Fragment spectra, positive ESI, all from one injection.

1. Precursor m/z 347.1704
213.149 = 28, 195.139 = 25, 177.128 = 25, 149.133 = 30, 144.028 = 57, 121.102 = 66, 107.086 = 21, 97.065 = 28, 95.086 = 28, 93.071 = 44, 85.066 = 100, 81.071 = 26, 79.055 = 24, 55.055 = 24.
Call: By mass alone: 149.133 C11H17+, 121.102 C9H13+, 107.086 C8H11+, 97.065 C6H9O+, 95.086 C7H11+, 93.071 C7H9+, 85.066 C5H9O+, 81.071 C6H9+. Energy setting: 27.5.

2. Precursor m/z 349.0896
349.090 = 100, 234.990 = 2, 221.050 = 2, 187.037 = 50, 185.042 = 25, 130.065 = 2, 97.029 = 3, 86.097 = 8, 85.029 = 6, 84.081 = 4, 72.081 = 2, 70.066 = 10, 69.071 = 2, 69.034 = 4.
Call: Losses from the precursor: C6H10O5 to 187.037. By mass alone: 97.029 C5H5O2+, 86.097 C5H12N+, 85.029 C4H5O2+, 84.081 C5H10N+, 69.034 C4H5O+. Often a marker: 86.097 (leucine or isoleucine immonium); isomers are possible. Energy setting: 27.5.

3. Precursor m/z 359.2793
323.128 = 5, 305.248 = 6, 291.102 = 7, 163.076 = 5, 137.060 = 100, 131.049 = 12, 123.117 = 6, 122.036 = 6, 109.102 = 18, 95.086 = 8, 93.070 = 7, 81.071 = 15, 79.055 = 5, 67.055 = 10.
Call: Ion formula probably C20H39O5+. Energy setting: 27.5.
Annotated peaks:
m/z 305.248 C20H33O2+ (3 H2O lost)
m/z 163.076 C10H11O2+ (C10H28O3 lost)
m/z 137.060 C8H9O2+
m/z 131.049 C9H7O+
m/z 123.117 C9H15+
m/z 109.102 C8H13+
m/z 95.086 C7H11+
m/z 93.070 C7H9+
m/z 81.071 C6H9+
m/z 79.055 C6H7+
m/z 67.055 C5H7+

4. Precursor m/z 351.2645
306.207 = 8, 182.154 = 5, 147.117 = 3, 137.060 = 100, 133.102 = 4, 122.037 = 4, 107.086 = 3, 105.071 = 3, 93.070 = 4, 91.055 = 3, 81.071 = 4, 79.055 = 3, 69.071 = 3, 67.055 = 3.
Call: Ion formula probably C20H35N2O3+. Energy setting: 27.5.
Chance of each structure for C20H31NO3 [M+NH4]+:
N-[(4-hydroxy-3-methoxyphenyl)methyl]dodec-9-enamide, CCC=CCCCCCCCC(=O)NCc1ccc(O)c(OC)c1: 0.14
N-[(4-ethoxy-3-methoxyphenyl)methyl]-8-methylnon-6-enamide, CCOc1ccc(CNC(=O)CCCCC=CC(C)C)cc1OC: 0.10
not listed: 0.76
Annotated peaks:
m/z 306.207 C18H28NO3+ (C2H7N lost)
m/z 182.154 C11H20NO+ (C9H15NO2 lost)
m/z 137.060 C8H9O2+
m/z 93.070 C7H9+
m/z 81.071 C6H9+

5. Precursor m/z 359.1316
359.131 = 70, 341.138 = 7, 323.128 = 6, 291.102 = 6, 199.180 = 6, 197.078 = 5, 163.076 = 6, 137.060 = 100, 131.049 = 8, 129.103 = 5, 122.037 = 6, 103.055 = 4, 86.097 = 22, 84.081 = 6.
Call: By mass alone: 129.103 C6H13N2O+, 86.097 C5H12N+, 84.081 C5H10N+. Often a marker: 86.097 (leucine or isoleucine immonium); isomers are possible. Energy setting: 27.5.

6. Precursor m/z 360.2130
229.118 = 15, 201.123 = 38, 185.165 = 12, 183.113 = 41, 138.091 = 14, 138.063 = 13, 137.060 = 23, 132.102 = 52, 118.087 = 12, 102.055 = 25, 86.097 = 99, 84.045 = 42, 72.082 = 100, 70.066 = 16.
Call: [M+H]+ of C16H29N3O6; a weak lead is Glu-Val-Leu, CC(C)CC(NC(=O)C(NC(=O)C(N)CCC(=O)O)C(C)C)C(=O)O or something close to it. Class: Polypeptides. Energy setting: 27.5.
Chance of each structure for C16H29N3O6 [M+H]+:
Glu-Val-Ile, CCC(C)C(NC(=O)C(NC(=O)C(N)CCC(=O)O)C(C)C)C(=O)O: 0.30
Glu-Val-Leu, CC(C)CC(NC(=O)C(NC(=O)C(N)CCC(=O)O)C(C)C)C(=O)O: 0.10
not listed: 0.60
Annotated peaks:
m/z 229.118 C10H17N2O4+ (C6H13NO2 lost)
m/z 201.123 C9H17N2O3+ (C7H13NO3 lost)
m/z 185.165 C10H21N2O+ (C6H9NO5 lost)
m/z 183.113 C9H15N2O2+ (C7H15NO4 lost)
m/z 138.091 C8H12NO+
m/z 137.060 C8H9O2+
m/z 132.102 C6H14NO2+
m/z 118.087 C5H12NO2+
m/z 102.055 C4H8NO2+
m/z 86.097 C5H12N+
m/z 84.045 C4H6NO+
m/z 72.082 C4H10N+
m/z 70.066 C4H8N+

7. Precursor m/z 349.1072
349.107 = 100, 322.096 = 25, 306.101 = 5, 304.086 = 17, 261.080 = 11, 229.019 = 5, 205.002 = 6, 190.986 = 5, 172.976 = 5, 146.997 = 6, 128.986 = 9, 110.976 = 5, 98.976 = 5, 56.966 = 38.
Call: Losses from the precursor: HCN to 322.096, CH3NO to 304.086. Energy setting: 27.5.

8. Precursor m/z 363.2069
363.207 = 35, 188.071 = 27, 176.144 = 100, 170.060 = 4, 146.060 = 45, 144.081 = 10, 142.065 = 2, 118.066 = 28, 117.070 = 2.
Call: Ion formula probably C23H27N2O2+. Energy setting: 27.5.
Annotated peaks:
m/z 363.207 C23H27N2O2+ precursor
m/z 188.071 C11H10NO2+ (C12H17N lost)
m/z 176.144 C12H18N+ (C11H9NO2 lost)
m/z 170.060 C11H8NO+ (C12H19NO lost)
m/z 146.060 C9H8NO+
m/z 144.081 C10H10N+
m/z 118.066 C8H8N+

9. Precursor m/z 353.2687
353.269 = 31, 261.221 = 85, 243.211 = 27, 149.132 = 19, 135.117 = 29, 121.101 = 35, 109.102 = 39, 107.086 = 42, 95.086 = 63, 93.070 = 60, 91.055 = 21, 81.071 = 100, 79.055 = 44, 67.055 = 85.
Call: Tentatively the lipid MG 18:3 (C21H36O4, [M+H]+). Energy setting: 27.5.
Annotated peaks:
m/z 353.269 C21H37O4+ precursor
m/z 261.221 C18H29O+ (C3H8O3 lost)
m/z 243.211 C18H27+ (C3H10O4 lost)
m/z 149.132 C11H17+
m/z 135.117 C10H15+
m/z 121.101 C9H13+
m/z 109.102 C8H13+
m/z 107.086 C8H11+
m/z 95.086 C7H11+
m/z 93.070 C7H9+
m/z 91.055 C7H7+
m/z 81.071 C6H9+
m/z 79.055 C6H7+
m/z 67.055 C5H7+

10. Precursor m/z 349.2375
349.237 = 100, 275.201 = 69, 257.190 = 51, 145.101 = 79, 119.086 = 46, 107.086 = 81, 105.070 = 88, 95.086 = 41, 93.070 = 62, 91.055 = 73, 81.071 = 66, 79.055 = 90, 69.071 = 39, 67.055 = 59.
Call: Tentatively the lipid MG 18:4;O (C21H34O5, [M+H-H2O]+). Energy setting: 27.5.
Annotated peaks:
m/z 349.237 C21H33O4+ precursor
m/z 275.201 C18H27O2+ (C3H6O2 lost)
m/z 257.190 C18H25O+ (C3H8O3 lost)
m/z 145.101 C11H13+
m/z 119.086 C9H11+
m/z 107.086 C8H11+
m/z 105.070 C8H9+
m/z 95.086 C7H11+
m/z 93.070 C7H9+
m/z 91.055 C7H7+
m/z 81.071 C6H9+
m/z 79.055 C6H7+
m/z 69.071 C5H9+
m/z 67.055 C5H7+

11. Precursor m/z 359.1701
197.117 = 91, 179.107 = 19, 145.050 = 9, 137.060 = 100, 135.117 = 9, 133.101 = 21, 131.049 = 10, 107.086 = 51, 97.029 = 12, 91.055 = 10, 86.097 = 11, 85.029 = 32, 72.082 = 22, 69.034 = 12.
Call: Losses from the precursor: C6H10O5 to 197.117, C6H12O6 to 179.107. By mass alone: 135.117 C10H15+, 133.101 C10H13+, 107.086 C8H11+, 97.029 C5H5O2+, 91.055 C7H7+, 86.097 C5H12N+, 85.029 C4H5O2+. Energy setting: 27.5.

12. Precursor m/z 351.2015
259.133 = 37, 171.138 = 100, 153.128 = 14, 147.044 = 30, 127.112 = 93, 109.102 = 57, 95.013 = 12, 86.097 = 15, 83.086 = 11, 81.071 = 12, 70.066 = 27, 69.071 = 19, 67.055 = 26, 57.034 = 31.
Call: Losses from the precursor: C6H12O6 to 171.138. By mass alone: 171.138 C10H19O2+, 153.128 C10H17O+, 127.112 C8H15O+, 109.102 C8H13+, 95.013 C5H3O2+, 86.097 C5H12N+, 83.086 C6H11+, 81.071 C6H9+. Energy setting: 27.5.

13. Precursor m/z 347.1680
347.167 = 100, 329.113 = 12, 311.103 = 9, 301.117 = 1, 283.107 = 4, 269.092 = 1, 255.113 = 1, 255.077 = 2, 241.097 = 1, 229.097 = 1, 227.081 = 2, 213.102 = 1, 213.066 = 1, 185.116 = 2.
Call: Reads as calcium adduct ion (CaC14H31N2O3S+). Energy setting: 27.5.

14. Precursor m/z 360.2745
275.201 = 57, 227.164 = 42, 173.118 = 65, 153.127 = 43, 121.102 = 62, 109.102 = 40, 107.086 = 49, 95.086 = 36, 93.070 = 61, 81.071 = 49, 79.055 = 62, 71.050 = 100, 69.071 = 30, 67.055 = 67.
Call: Ion C19H38NO5+, likely [M+NH4]+ of C19H34O5; structure open. Energy setting: 27.5.
Annotated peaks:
m/z 275.201 C18H27O2+ (CH11NO3 lost)
m/z 227.164 C13H23O3+ (C6H15NO2 lost)
m/z 173.118 C9H17O3+ (C10H21NO2 lost)
m/z 153.127 C10H17O+
m/z 121.102 C9H13+
m/z 109.102 C8H13+
m/z 107.086 C8H11+
m/z 95.086 C7H11+
m/z 93.070 C7H9+
m/z 81.071 C6H9+
m/z 79.055 C6H7+
m/z 71.050 C4H7O+
m/z 69.071 C5H9+
m/z 67.055 C5H7+

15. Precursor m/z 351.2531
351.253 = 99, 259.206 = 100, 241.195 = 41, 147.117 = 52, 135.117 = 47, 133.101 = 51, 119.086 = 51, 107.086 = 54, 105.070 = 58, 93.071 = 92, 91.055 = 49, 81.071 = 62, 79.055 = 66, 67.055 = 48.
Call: Ion C21H35O4+, likely [M+H]+ of C21H34O4; structure open. Energy setting: 27.5.
Annotated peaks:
m/z 351.253 C21H35O4+ precursor
m/z 259.206 C18H27O+ (C3H8O3 lost)
m/z 241.195 C18H25+ (C3H10O4 lost)
m/z 147.117 C11H15+
m/z 135.117 C10H15+
m/z 133.101 C10H13+
m/z 119.086 C9H11+
m/z 107.086 C8H11+
m/z 105.070 C8H9+
m/z 93.071 C7H9+
m/z 91.055 C7H7+
m/z 81.071 C6H9+
m/z 79.055 C6H7+
m/z 67.055 C5H7+

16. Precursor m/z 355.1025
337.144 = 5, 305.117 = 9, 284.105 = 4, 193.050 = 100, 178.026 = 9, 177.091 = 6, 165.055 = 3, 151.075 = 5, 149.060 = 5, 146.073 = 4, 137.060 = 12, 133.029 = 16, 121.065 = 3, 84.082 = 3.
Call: [M+H]+ of C16H18O9; a weak lead is Scopolin, COc1cc2ccc(=O)oc2cc1OC1OC(CO)C(O)C(O)C1O or something close to it. Class: Coumarins and derivatives. Energy setting: 27.5.
Chance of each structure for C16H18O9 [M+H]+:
Scopolin, COc1cc2ccc(=O)oc2cc1OC1OC(CO)C(O)C(O)C1O: 0.60
Magnolioside, COc1cc2oc(=O)ccc2cc1OC1OC(CO)C(O)C(O)C1O: 0.05
not listed: 0.35
Annotated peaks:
m/z 193.050 C10H9O4+ (C6H10O5 lost)
m/z 177.091 C11H13O2+ (C5H6O7 lost)
m/z 151.075 C9H11O2+
m/z 149.060 C9H9O2+
m/z 137.060 C8H9O2+
m/z 133.029 C8H5O2+

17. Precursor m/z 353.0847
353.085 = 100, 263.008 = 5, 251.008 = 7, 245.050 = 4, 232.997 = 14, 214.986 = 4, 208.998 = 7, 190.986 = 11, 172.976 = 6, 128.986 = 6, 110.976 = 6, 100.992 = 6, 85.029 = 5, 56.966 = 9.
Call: By mass alone: 85.029 C4H5O2+. Energy setting: 27.5.

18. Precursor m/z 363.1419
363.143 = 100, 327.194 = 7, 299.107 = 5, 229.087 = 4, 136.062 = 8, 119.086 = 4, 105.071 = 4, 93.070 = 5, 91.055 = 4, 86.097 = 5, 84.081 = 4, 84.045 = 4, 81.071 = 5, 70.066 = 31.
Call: By mass alone: 136.062 C5H6N5+, 119.086 C9H11+, 105.071 C8H9+, 93.070 C7H9+, 91.055 C7H7+, 86.097 C5H12N+, 84.081 C5H10N+. Often a marker: 136.062 (protonated adenine), 86.097 (leucine or isoleucine immonium); isomers are possible. Energy setting: 27.5.

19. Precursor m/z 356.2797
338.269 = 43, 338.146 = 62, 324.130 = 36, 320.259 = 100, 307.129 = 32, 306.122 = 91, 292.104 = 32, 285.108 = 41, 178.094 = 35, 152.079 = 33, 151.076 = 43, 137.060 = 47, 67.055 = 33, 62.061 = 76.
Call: Composition C20H38NO4+; not identified further. Energy setting: 27.5.

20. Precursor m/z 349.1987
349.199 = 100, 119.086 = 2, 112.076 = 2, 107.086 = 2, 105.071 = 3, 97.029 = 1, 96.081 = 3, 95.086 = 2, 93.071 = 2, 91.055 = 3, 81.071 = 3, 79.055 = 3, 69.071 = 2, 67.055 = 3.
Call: Ion C18H30NaO5+, likely [M+Na]+ of C18H30O5; structure open. Energy setting: 27.5.
Annotated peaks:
m/z 349.199 C18H30NaO5+ precursor
m/z 119.086 C9H11+
m/z 107.086 C8H11+
m/z 105.071 C8H9+
m/z 97.029 C5H5O2+
m/z 95.086 C7H11+
m/z 93.071 C7H9+
m/z 91.055 C7H7+
m/z 81.071 C6H9+
m/z 79.055 C6H7+
m/z 69.071 C5H9+
m/z 67.055 C5H7+

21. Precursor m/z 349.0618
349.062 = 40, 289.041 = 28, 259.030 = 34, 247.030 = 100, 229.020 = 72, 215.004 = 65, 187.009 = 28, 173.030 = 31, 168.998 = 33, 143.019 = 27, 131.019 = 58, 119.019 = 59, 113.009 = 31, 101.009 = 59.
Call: Losses from the precursor: C2H4O2 to 289.041, C6H10O5 to 187.009, C6H8O6 to 173.030, C6H12O6 to 168.998. Energy setting: 27.5.

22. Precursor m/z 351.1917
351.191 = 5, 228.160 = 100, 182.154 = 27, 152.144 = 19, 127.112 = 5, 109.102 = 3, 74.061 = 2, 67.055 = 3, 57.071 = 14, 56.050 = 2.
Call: Ion C18H27N2O5+, likely [M]+ of C18H27N2O5; structure open. Class: Carboxylic acids and derivatives. Energy setting: 27.5.
Chance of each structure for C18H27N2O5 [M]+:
CCCCCCCC(=O)NC(CC[n+]1cccc(C(=O)O)c1)C(=O)O (in silico): 0.17
not listed: 0.83
Annotated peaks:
m/z 351.191 C18H27N2O5+ precursor
m/z 228.160 C12H22NO3+ (C6H5NO2 lost)
m/z 182.154 C11H20NO+ (C7H7NO4 lost)
m/z 152.144 C10H18N+ (C8H9NO5 lost)
m/z 127.112 C8H15O+
m/z 57.071 C4H9+

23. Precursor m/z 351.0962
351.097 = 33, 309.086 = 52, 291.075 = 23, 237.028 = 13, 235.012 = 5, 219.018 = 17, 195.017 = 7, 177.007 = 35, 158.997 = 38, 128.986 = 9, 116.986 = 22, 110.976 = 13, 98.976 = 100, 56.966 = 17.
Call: Reads as calcium adduct ion (CaC12H23O9+). Energy setting: 27.5.

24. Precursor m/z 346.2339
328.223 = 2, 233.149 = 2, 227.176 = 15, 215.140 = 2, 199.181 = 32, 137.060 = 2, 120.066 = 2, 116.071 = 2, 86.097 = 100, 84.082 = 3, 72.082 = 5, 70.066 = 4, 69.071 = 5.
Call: [M+H]+ of C16H31N3O5; a weak lead is Leu-Leu-Thr, CC(C)CC(N)C(=O)NC(CC(C)C)C(=O)NC(C(=O)O)C(C)O or something close to it. Class: Polypeptides. Energy setting: 27.5.
Annotated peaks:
m/z 227.176 C12H23N2O2+ (C4H9NO3 lost)
m/z 199.181 C11H23N2O+ (C5H9NO4 lost)
m/z 86.097 C5H12N+
m/z 72.082 C4H10N+
m/z 69.071 C5H9+

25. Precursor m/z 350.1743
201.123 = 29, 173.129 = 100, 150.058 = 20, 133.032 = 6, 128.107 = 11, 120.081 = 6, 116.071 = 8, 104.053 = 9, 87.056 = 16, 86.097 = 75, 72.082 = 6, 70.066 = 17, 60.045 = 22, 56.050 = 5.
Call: Ion C14H28N3O5S+, likely [M+H]+ of C14H27N3O5S; structure open. Class: Carboxylic acids and derivatives. Energy setting: 27.5.
Chance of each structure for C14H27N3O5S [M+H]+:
Ser-Ile-Met, CCC(C)C(NC(=O)C(N)CO)C(=O)NC(CCSC)C(=O)O: 0.30
Ser-Leu-Met, CSCCC(NC(=O)C(CC(C)C)NC(=O)C(N)CO)C(=O)O: 0.16
not listed: 0.54
Annotated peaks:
m/z 201.123 C9H17N2O3+ (C5H11NO2S lost)
m/z 173.129 C8H17N2O2+ (C6H11NO3S lost)
m/z 150.058 C5H12NO2S+
m/z 133.032 C5H9O2S+
m/z 128.107 C7H14NO+
m/z 120.081 C8H10N+
m/z 116.071 C5H10NO2+
m/z 104.053 C4H10NS+
m/z 87.056 C3H7N2O+
m/z 86.097 C5H12N+
m/z 72.082 C4H10N+
m/z 70.066 C4H8N+
m/z 60.045 C2H6NO+
m/z 56.050 C3H6N+

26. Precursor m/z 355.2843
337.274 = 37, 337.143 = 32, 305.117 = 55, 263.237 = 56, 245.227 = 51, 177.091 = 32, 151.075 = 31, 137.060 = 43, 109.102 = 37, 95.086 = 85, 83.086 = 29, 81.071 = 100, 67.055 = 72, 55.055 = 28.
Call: Composition C21H39O4+; not identified further. Energy setting: 27.5.
Annotated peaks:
m/z 337.274 C21H37O3+ (H2O lost)
m/z 263.237 C18H31O+ (C3H8O3 lost)
m/z 245.227 C18H29+ (C3H10O4 lost)
m/z 177.091 C11H13O2+ (C10H26O2 lost)
m/z 151.075 C9H11O2+
m/z 137.060 C8H9O2+
m/z 109.102 C8H13+
m/z 95.086 C7H11+
m/z 83.086 C6H11+
m/z 81.071 C6H9+
m/z 67.055 C5H7+
m/z 55.055 C4H7+

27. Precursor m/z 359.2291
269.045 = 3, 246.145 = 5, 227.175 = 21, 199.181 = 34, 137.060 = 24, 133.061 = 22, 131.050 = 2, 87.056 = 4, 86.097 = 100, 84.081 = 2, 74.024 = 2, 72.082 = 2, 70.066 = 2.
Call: [M+H]+ of C16H30N4O5; a weak lead is Ile-Leu-Asn, CCC(C)C(N)C(=O)NC(CC(C)C)C(=O)NC(CC(N)=O)C(=O)O or something close to it. Class: Polypeptides. Energy setting: 27.5.
Chance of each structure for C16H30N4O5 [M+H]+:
Ile-Leu-Asn, CCC(C)C(N)C(=O)NC(CC(C)C)C(=O)NC(CC(N)=O)C(=O)O: 0.11
Leu-Leu-Asn, CC(C)CC(N)C(=O)NC(CC(C)C)C(=O)NC(CC(N)=O)C(=O)O: 0.06
Leu-Ile-Asn, CCC(C)C(NC(=O)C(N)CC(C)C)C(=O)NC(CC(N)=O)C(=O)O: 0.05
Ile-Ile-Asn, CCC(C)C(N)C(=O)NC(C(=O)NC(CC(N)=O)C(=O)O)C(C)CC: 0.05
not listed: 0.73
Annotated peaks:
m/z 246.145 C10H20N3O4+ (C6H11NO lost)
m/z 227.175 C12H23N2O2+ (C4H8N2O3 lost)
m/z 199.181 C11H23N2O+ (C5H8N2O4 lost)
m/z 137.060 C8H9O2+
m/z 133.061 C4H9N2O3+
m/z 87.056 C3H7N2O+
m/z 86.097 C5H12N+

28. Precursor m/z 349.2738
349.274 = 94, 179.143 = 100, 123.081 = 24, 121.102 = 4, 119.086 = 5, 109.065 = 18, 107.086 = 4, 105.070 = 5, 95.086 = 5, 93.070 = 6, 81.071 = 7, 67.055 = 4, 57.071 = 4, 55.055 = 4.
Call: [M+H]+ of C22H36O3; a weak lead is 12,15-Epoxy-13,14-dimethyleicosa-10,12,14-trienoic acid, CCCCCc1oc(C=CCCCCCCCCC(=O)O)c(C)c1C or something close to it. Class: Fatty Acyls. Energy setting: 27.5.
Chance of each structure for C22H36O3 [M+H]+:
12,15-Epoxy-13,14-dimethyleicosa-10,12,14-trienoic acid, CCCCCc1oc(C=CCCCCCCCCC(=O)O)c(C)c1C: 0.55
not listed: 0.45
Annotated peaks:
m/z 349.274 C22H37O3+ precursor
m/z 179.143 C12H19O+ (C10H18O2 lost)
m/z 123.081 C8H11O+
m/z 121.102 C9H13+
m/z 119.086 C9H11+
m/z 109.065 C7H9O+
m/z 105.070 C8H9+
m/z 95.086 C7H11+
m/z 93.070 C7H9+
m/z 81.071 C6H9+
m/z 57.071 C4H9+

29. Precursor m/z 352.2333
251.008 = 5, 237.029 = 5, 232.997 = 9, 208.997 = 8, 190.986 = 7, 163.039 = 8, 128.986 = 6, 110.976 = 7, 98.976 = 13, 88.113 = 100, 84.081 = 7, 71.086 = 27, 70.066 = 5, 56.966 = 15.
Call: Ion formula probably C16H34NO7+. Energy setting: 27.5.
Chance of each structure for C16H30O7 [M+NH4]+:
CCCCCCCCCCOC1OC(C(O)C(=O)O)C(O)C1O: 0.08
CCCCCCCCCC(=O)OC1OC(CO)C(O)C(O)C1O: 0.08
not listed: 0.84
Annotated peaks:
m/z 163.039 C9H7O3+ (C7H27NO4 lost)
m/z 88.113 C5H14N+
m/z 84.081 C5H10N+
m/z 71.086 C5H11+
m/z 70.066 C4H8N+

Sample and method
Source given for the study: Solanum nigrum
Mass spectrometer: Q Exactive
Dataset: Reference metabolome of Solanum nigrum, several tissues, redundant spectra removed
